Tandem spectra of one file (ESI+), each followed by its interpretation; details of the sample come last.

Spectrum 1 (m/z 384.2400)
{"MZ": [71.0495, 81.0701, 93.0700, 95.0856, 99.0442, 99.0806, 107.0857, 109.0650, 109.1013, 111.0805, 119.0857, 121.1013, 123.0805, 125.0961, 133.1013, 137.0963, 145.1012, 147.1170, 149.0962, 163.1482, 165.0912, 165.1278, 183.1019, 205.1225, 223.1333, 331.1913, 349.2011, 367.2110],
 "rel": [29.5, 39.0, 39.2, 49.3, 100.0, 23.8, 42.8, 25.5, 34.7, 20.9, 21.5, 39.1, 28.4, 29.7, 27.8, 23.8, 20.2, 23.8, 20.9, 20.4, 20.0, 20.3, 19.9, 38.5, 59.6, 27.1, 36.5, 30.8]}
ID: Ion C20H34NO6+, likely [M+NH4]+ of C20H30O6; structure open. This scan alone may not settle the call. Confidence 0.82. Observed at 192 s.
Peak formulas, by exact mass: 367.2110: C20H31O6+; 349.2011: C20H29O5+; 331.1913: C20H27O4+; 223.1333: C13H19O3+; 205.1225: C13H17O2+; 183.1019: C10H15O3+; 165.1278: C11H17O+; 165.0912: C10H13O2+; 163.1482: C12H19+; 149.0962: C10H13O+; 147.1170: C11H15+; 145.1012: C11H13+; 137.0963: C9H13O+; 133.1013: C10H13+; 125.0961: C8H13O+; 123.0805: C8H11O+; 119.0857: C9H11+; 111.0805: C7H11O+; 109.1013: C8H13+; 109.0650: C7H9O+; 107.0857: C8H11+; 99.0806: C6H11O+; 99.0442: C5H7O2+; 95.0856: C7H11+; 93.0700: C7H9+; 81.0701: C6H9+; 71.0495: C4H7O+

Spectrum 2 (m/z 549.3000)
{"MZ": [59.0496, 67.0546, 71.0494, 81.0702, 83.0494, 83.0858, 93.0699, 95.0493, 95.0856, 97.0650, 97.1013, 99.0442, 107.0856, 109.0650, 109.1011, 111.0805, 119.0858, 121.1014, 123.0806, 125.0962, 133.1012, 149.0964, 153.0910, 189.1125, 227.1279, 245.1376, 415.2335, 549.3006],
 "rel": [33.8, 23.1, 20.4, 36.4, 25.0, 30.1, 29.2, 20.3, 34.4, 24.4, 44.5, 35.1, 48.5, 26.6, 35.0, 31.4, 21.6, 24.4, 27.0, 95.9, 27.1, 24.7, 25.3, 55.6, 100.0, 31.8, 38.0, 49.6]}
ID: Candidate ion formulas, none certain: C29H45N2O6S+ (100% of fragment height). Small ions: 149.0964 C10H13O+, 133.1012 C10H13+, 119.0858 C9H11+, 109.1011 C8H13+, 107.0856 C8H11+, 97.1013 C7H13+, 95.0856 C7H11+, 93.0699 C7H9+, 83.0858 C6H11+, 83.0494 C5H7O+, 81.0702 C6H9+, 71.0494 C4H7O+, 67.0546 C5H7+, 59.0496 C3H7O+. Observed at 192 s.

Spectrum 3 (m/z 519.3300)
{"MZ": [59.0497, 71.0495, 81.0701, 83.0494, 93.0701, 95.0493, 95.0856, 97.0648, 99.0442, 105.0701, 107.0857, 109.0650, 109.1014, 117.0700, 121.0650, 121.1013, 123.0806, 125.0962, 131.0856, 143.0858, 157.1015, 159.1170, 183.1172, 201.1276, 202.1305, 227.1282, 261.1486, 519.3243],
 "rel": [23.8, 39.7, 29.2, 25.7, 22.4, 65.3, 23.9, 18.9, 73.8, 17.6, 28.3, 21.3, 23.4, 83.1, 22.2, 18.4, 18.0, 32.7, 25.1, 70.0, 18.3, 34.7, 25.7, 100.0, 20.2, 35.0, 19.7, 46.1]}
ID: Candidate ion formulas, none certain: C30H47O7+ (100% of fragment height). Small ions: 159.1170 C12H15+, 157.1015 C12H13+, 143.0858 C11H11+, 131.0856 C10H11+, 117.0700 C9H9+, 109.1014 C8H13+, 107.0857 C8H11+, 105.0701 C8H9+, 95.0856 C7H11+, 93.0701 C7H9+, 83.0494 C5H7O+, 81.0701 C6H9+, 71.0495 C4H7O+, 59.0497 C3H7O+. Observed at 192 s.

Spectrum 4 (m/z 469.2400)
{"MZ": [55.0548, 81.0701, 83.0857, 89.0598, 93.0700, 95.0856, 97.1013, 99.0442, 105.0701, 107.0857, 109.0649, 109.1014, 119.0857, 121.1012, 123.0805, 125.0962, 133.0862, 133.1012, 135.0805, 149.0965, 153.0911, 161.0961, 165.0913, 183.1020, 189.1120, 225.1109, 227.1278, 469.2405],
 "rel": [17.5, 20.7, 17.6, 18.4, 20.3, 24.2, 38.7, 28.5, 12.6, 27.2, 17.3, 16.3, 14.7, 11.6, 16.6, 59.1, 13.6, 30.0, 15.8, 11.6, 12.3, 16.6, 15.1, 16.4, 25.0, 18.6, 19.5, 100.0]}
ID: Ion C22H38NaO9+, likely [M+Na]+ of C22H38O9; structure open. This scan alone may not settle the call. Confidence 0.85. Observed at 193 s.
Peak formulas, by exact mass: 469.2405: precursor; 227.1278: C12H19O4+; 189.1120: C9H17O4+; 183.1020: C10H15O3+; 165.0913: C10H13O2+; 161.0961: C11H13O+; 153.0911: C9H13O2+; 149.0965: C10H13O+; 135.0805: C9H11O+; 133.1012: C10H13+; 133.0862: C6H13O3+; 125.0962: C8H13O+; 123.0805: C8H11O+; 119.0857: C9H11+; 109.1014: C8H13+; 109.0649: C7H9O+; 107.0857: C8H11+; 105.0701: C8H9+; 99.0442: C5H7O2+; 97.1013: C7H13+; 95.0856: C7H11+; 93.0700: C7H9+; 89.0598: C4H9O2+; 83.0857: C6H11+; 81.0701: C6H9+; 55.0548: C4H7+

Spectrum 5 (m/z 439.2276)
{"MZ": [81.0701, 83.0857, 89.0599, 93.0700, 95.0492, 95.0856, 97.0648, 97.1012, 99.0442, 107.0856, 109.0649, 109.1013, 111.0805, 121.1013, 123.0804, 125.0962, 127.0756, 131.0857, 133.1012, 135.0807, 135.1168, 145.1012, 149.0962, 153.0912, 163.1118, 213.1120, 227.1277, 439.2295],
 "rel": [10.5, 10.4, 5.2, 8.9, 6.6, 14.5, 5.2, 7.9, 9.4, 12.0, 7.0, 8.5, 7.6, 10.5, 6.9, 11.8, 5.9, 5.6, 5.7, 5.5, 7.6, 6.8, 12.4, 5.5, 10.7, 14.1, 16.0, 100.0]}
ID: Ion C21H36NaO8+, likely [M+Na]+ of C21H36O8; structure open. This scan alone may not settle the call. Confidence 0.84. Observed at 193 s.
Peak formulas, by exact mass: 439.2295: precursor; 227.1277: C12H19O4+; 213.1120: C11H17O4+; 163.1118: C11H15O+; 153.0912: C9H13O2+; 149.0962: C10H13O+; 145.1012: C11H13+; 135.1168: C10H15+; 135.0807: C9H11O+; 133.1012: C10H13+; 131.0857: C10H11+; 127.0756: C7H11O2+; 125.0962: C8H13O+; 123.0804: C8H11O+; 111.0805: C7H11O+; 109.1013: C8H13+; 109.0649: C7H9O+; 107.0856: C8H11+; 99.0442: C5H7O2+; 97.1012: C7H13+; 97.0648: C6H9O+; 95.0856: C7H11+; 95.0492: C6H7O+; 93.0700: C7H9+; 89.0599: C4H9O2+; 83.0857: C6H11+; 81.0701: C6H9+

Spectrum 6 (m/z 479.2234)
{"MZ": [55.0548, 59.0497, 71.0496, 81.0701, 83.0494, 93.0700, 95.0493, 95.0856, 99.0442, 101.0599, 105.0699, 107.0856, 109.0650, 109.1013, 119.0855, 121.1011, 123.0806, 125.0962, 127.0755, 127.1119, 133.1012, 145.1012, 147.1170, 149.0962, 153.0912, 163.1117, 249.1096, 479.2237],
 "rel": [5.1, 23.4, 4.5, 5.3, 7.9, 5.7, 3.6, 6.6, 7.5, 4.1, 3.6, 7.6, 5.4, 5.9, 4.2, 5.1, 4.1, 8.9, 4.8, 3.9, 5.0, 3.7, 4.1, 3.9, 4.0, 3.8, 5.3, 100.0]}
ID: Best ion formula, uncertain: C23H36NaO9+. Another ion of the same compound would help confirm this. Confidence 0.66. Observed at 193 s.
Peak formulas, by exact mass: 479.2237: precursor; 249.1096: C12H18NaO4+; 163.1117: C11H15O+; 153.0912: C9H13O2+; 149.0962: C10H13O+; 147.1170: C11H15+; 145.1012: C11H13+; 133.1012: C10H13+; 127.1119: C8H15O+; 127.0755: C7H11O2+; 125.0962: C8H13O+; 123.0806: C8H11O+; 119.0855: C9H11+; 109.1013: C8H13+; 109.0650: C7H9O+; 107.0856: C8H11+; 105.0699: C8H9+; 101.0599: C5H9O2+; 99.0442: C5H7O2+; 95.0856: C7H11+; 95.0493: C6H7O+; 93.0700: C7H9+; 83.0494: C5H7O+; 81.0701: C6H9+; 71.0496: C4H7O+; 59.0497: C3H7O+; 55.0548: C4H7+

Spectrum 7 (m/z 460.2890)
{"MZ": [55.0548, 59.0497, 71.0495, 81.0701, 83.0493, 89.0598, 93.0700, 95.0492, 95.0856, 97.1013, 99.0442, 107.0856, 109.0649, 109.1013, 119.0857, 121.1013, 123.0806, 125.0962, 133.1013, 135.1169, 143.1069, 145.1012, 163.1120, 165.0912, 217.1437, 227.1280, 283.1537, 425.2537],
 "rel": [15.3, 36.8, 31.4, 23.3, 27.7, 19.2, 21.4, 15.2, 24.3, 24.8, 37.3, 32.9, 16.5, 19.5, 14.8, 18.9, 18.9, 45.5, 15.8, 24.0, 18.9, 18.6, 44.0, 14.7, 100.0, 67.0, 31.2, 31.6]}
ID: Ion C23H42NO8+, likely [M+NH4]+ of C23H38O8; structure open. This scan alone may not settle the call. Confidence 0.91. Observed at 194 s.
Peak formulas, by exact mass: 425.2537: C23H37O7+; 283.1537: C15H23O5+; 227.1280: C12H19O4+; 217.1437: C11H21O4+; 165.0912: C10H13O2+; 163.1120: C11H15O+; 145.1012: C11H13+; 143.1069: C8H15O2+; 135.1169: C10H15+; 133.1013: C10H13+; 125.0962: C8H13O+; 123.0806: C8H11O+; 119.0857: C9H11+; 109.1013: C8H13+; 109.0649: C7H9O+; 107.0856: C8H11+; 99.0442: C5H7O2+; 97.1013: C7H13+; 95.0856: C7H11+; 95.0492: C6H7O+; 93.0700: C7H9+; 89.0598: C4H9O2+; 83.0493: C5H7O+; 81.0701: C6H9+; 71.0495: C4H7O+; 59.0497: C3H7O+; 55.0548: C4H7+

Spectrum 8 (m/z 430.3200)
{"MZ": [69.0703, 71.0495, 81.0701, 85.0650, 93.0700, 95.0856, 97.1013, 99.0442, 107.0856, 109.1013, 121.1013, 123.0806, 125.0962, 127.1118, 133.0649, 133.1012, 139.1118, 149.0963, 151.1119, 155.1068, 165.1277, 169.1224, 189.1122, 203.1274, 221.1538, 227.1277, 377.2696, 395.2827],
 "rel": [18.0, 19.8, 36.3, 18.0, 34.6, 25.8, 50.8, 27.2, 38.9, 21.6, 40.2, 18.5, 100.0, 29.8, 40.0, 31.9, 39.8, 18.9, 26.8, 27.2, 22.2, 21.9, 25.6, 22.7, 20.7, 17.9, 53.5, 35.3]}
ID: Losses from the precursor: H2O + NH3 to 395.2827. Small ions: 133.1012 C10H13+, 109.1013 C8H13+, 107.0856 C8H11+, 97.1013 C7H13+, 95.0856 C7H11+, 93.0700 C7H9+, 81.0701 C6H9+, 71.0495 C4H7O+, 69.0703 C5H9+. Observed at 194 s.

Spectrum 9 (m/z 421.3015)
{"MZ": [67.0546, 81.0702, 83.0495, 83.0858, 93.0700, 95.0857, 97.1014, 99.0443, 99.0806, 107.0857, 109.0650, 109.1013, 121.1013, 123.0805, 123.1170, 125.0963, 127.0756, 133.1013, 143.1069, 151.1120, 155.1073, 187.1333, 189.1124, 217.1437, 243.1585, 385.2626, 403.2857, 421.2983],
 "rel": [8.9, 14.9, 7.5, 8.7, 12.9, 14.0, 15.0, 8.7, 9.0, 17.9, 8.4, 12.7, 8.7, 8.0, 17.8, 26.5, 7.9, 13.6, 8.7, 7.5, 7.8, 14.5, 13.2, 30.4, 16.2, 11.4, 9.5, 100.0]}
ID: Small ions: 155.1073 C9H15O2+, 133.1013 C10H13+, 123.1170 C9H15+, 109.1013 C8H13+, 107.0857 C8H11+, 97.1014 C7H13+, 95.0857 C7H11+, 93.0700 C7H9+, 83.0858 C6H11+, 83.0495 C5H7O+, 81.0702 C6H9+, 67.0546 C5H7+. Observed at 194 s.

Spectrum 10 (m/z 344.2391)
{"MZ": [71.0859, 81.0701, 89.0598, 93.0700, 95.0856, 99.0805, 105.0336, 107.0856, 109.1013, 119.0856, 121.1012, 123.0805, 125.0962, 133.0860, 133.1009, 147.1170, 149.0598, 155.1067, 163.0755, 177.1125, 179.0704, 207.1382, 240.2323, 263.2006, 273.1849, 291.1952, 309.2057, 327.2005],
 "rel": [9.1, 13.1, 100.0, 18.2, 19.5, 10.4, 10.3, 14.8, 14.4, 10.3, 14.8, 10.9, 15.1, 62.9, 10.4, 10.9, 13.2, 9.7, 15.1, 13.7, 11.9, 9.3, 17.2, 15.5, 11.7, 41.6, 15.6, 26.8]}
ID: Small ions: 147.1170 C11H15+, 133.1009 C10H13+, 119.0856 C9H11+, 109.1013 C8H13+, 107.0856 C8H11+, 95.0856 C7H11+, 93.0700 C7H9+, 89.0598 C4H9O2+, 81.0701 C6H9+, 71.0859 C5H11+. Often a marker: 89.0598 (polyethylene glycol unit); isomers are possible. Observed at 194 s.

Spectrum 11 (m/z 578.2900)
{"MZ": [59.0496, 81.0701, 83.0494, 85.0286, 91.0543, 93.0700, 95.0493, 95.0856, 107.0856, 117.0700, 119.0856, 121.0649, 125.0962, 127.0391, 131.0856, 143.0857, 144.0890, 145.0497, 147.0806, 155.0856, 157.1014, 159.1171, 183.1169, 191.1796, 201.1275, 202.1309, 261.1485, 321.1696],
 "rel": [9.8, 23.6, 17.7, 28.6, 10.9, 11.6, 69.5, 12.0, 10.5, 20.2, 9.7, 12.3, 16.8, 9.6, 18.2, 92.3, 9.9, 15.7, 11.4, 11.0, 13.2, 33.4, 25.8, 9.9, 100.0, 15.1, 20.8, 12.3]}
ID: Candidate ion formulas, none certain: C37H40NO5+ (96% of fragment height). Small ions: 159.1171 C12H15+, 157.1014 C12H13+, 155.0856 C12H11+, 143.0857 C11H11+, 131.0856 C10H11+, 119.0856 C9H11+, 117.0700 C9H9+, 107.0856 C8H11+, 95.0856 C7H11+, 93.0700 C7H9+, 91.0543 C7H7+, 85.0286 C4H5O2+, 81.0701 C6H9+, 59.0496 C3H7O+. Observed at 195 s.

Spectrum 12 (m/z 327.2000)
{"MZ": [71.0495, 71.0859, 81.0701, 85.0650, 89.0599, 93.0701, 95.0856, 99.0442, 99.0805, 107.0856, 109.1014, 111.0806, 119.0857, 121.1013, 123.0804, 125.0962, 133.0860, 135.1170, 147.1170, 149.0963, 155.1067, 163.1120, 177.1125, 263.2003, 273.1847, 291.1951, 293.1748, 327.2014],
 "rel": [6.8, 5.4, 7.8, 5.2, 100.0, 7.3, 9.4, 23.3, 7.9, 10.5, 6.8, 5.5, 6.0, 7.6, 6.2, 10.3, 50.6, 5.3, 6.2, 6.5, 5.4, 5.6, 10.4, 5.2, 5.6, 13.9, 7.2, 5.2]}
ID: Likely heptaethylene glycol, OCCOCCOCCOCCOCCOCCOCCO or a close isomer (C14H30O8, [M+H]+). Confidence 0.71. Observed at 195 s.
Structure candidates for C14H30O8 [M+H]+, most likely first: heptaethylene glycol, OCCOCCOCCOCCOCCOCCOCCO: 0.36; none of these: 0.64
Peak formulas, by exact mass: 327.2014: precursor; 177.1125: C8H17O4+; 163.1120: C11H15O+; 155.1067: C9H15O2+; 149.0963: C10H13O+; 147.1170: C11H15+; 135.1170: C10H15+; 133.0860: C6H13O3+; 125.0962: C8H13O+; 123.0804: C8H11O+; 119.0857: C9H11+; 111.0806: C7H11O+; 109.1014: C8H13+; 107.0856: C8H11+; 99.0805: C6H11O+; 99.0442: C5H7O2+; 95.0856: C7H11+; 93.0701: C7H9+; 89.0599: C4H9O2+; 85.0650: C5H9O+; 81.0701: C6H9+; 71.0859: C5H11+; 71.0495: C4H7O+

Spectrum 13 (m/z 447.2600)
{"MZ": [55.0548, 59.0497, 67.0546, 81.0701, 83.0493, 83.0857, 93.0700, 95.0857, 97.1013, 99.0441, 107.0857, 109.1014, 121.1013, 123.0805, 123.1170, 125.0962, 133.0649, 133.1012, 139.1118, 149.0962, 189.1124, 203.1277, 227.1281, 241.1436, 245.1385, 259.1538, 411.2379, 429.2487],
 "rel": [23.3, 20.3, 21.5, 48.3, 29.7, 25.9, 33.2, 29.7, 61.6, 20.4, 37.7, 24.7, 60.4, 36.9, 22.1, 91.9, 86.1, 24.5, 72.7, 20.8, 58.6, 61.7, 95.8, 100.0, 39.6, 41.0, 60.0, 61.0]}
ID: Best ion formula, uncertain: C22H39O9+. Observed at 195 s.
Peak formulas, by exact mass: 429.2487: C22H37O8+; 411.2379: C22H35O7+; 259.1538: C13H23O5+; 245.1385: C12H21O5+; 241.1436: C13H21O4+; 227.1281: C12H19O4+; 203.1277: C10H19O4+; 189.1124: C9H17O4+; 149.0962: C10H13O+; 139.1118: C9H15O+; 133.1012: C10H13+; 133.0649: C9H9O+; 125.0962: C8H13O+; 123.1170: C9H15+; 123.0805: C8H11O+; 109.1014: C8H13+; 107.0857: C8H11+; 99.0441: C5H7O2+; 97.1013: C7H13+; 95.0857: C7H11+; 93.0700: C7H9+; 83.0857: C6H11+; 83.0493: C5H7O+; 81.0701: C6H9+; 67.0546: C5H7+; 59.0497: C3H7O+; 55.0548: C4H7+

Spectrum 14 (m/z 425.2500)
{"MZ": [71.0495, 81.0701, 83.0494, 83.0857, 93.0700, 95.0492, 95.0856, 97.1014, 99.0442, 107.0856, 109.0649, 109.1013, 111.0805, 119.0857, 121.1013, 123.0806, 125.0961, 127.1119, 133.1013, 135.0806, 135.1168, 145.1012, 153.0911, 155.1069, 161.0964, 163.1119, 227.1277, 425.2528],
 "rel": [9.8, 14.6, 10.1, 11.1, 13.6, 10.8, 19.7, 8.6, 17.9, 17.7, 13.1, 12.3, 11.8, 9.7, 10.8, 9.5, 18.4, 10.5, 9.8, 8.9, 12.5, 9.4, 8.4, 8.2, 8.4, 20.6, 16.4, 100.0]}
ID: Best ion formula, uncertain: C23H37O7+. This scan alone may not settle the call. Confidence 0.70. Observed at 195 s.
Peak formulas, by exact mass: 425.2528: precursor; 227.1277: C12H19O4+; 163.1119: C11H15O+; 161.0964: C11H13O+; 155.1069: C9H15O2+; 153.0911: C9H13O2+; 145.1012: C11H13+; 135.1168: C10H15+; 135.0806: C9H11O+; 133.1013: C10H13+; 127.1119: C8H15O+; 125.0961: C8H13O+; 123.0806: C8H11O+; 119.0857: C9H11+; 111.0805: C7H11O+; 109.1013: C8H13+; 109.0649: C7H9O+; 107.0856: C8H11+; 99.0442: C5H7O2+; 97.1014: C7H13+; 95.0856: C7H11+; 95.0492: C6H7O+; 93.0700: C7H9+; 83.0857: C6H11+; 83.0494: C5H7O+; 81.0701: C6H9+; 71.0495: C4H7O+

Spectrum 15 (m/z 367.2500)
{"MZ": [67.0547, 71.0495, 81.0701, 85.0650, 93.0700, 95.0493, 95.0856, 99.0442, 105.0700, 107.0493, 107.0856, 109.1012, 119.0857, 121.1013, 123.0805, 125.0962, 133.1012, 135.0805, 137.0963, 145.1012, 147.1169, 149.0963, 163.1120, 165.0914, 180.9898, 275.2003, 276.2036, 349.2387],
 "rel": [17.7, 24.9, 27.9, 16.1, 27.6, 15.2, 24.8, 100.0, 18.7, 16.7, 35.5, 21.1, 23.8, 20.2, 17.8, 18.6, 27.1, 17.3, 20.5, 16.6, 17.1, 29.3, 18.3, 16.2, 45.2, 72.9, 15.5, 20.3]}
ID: Ion C21H35O5+, likely [M+H]+ of C21H34O5; structure open. This scan alone may not settle the call. Confidence 0.71. Observed at 196 s.
Peak formulas, by exact mass: 349.2387: C21H33O4+; 275.2003: C18H27O2+; 165.0914: C10H13O2+; 163.1120: C11H15O+; 149.0963: C10H13O+; 147.1169: C11H15+; 145.1012: C11H13+; 137.0963: C9H13O+; 135.0805: C9H11O+; 133.1012: C10H13+; 125.0962: C8H13O+; 123.0805: C8H11O+; 119.0857: C9H11+; 109.1012: C8H13+; 107.0856: C8H11+; 107.0493: C7H7O+; 105.0700: C8H9+; 99.0442: C5H7O2+; 95.0856: C7H11+; 95.0493: C6H7O+; 93.0700: C7H9+; 85.0650: C5H9O+; 81.0701: C6H9+; 71.0495: C4H7O+; 67.0547: C5H7+

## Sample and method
Sample origin: Homo sapiens
MS platform: Q Exactive
Time: day 1
Method: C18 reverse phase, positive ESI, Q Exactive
Material: feces
Extract: ethanol-water (9:1)
Tags: SEED, untargeted metabolomics, fecal
Accession: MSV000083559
